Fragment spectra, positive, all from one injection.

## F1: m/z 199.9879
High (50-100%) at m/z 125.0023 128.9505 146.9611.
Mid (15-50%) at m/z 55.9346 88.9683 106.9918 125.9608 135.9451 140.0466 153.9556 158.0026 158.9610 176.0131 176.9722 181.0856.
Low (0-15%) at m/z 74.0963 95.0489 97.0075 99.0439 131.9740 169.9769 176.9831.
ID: Probably not a sample metabolite as such: iron adduct ion, FeC5H8N2O3+. Eluted at 1.5 min.

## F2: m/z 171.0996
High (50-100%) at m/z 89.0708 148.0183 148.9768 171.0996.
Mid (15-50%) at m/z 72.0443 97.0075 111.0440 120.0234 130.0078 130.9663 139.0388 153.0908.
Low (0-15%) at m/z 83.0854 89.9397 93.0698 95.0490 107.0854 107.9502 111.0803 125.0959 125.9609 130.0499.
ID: Best ion formula, uncertain: C12H12N+. What was isolated is the M+1 isotope of that ion. Eluted at 1.4 min.

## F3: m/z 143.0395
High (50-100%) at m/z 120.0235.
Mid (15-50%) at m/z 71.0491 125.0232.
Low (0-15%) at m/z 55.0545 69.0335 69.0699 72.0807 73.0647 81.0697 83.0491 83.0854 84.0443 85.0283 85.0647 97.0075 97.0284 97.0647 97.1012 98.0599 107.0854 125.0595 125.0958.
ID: By mass alone: 98.0599 C5H8NO+, 97.0647 C6H9O+, 84.0443 C4H6NO+, 83.0491 C5H7O+, 71.0491 C4H7O+, 69.0335 C4H5O+. No confident formula. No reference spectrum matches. Eluted at 1.4 min.

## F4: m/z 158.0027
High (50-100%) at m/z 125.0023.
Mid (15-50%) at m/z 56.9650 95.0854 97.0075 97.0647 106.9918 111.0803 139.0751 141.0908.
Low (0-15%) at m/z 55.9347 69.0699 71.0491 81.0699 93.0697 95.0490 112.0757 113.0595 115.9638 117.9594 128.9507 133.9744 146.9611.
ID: No confident formula. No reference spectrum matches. Eluted at 1.5 min.

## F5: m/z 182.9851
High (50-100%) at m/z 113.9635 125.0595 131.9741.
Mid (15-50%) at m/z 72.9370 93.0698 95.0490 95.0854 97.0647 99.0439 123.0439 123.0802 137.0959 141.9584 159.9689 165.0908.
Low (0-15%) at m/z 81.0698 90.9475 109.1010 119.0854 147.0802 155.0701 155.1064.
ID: Probably not a sample metabolite as such: iron adduct ion, FeC5H7N2O2+. Eluted at 1.4 min.

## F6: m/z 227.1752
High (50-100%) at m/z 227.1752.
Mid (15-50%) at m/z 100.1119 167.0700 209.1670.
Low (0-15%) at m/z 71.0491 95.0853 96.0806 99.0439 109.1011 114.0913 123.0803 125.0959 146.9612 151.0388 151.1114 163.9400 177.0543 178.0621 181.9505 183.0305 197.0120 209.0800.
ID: Best ion formula, uncertain: C12H23N2O2+. A better scan would help confirm this. Eluted at 1.5 min.

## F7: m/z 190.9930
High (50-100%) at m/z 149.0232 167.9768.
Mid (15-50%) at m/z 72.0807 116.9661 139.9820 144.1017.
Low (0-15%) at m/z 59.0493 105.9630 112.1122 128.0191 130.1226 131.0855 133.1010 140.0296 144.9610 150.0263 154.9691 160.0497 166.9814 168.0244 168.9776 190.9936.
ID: Reads as inorganic or metal-containing ion. Eluted at 1.5 min.

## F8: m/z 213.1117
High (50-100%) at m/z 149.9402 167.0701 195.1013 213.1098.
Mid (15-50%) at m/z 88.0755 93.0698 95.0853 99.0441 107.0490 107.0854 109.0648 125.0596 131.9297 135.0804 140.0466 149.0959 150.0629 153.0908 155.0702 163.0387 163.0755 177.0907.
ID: Precursor loses H2O to 195.1013, C2H6O to 167.0701, C2H4O2 to 153.0908, CH2O2 + H2O to 149.0959. By mass alone: 167.0701 C9H11O3+, 155.0702 C8H11O3+, 153.0908 C9H13O2+, 149.0959 C10H13O+, 135.0804 C9H11O+, 125.0596 C7H9O2+, 109.0648 C7H9O+, 107.0854 C8H11+, 107.0490 C7H7O+, 99.0441 C5H7O2+, 95.0853 C7H11+, 93.0698 C7H9+, 88.0755 C4H10NO+. No confident formula. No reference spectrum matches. Eluted at 1.5 min.

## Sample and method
Source given for the study: built environment
MS platform: Q Exactive
Run details: method: C18 positive ESI Q Exactive Plus; surface location: floor_addIfOfficeOrLab; material: linoleum surface swab; extract: 50% ethanol; setting: office building
Project: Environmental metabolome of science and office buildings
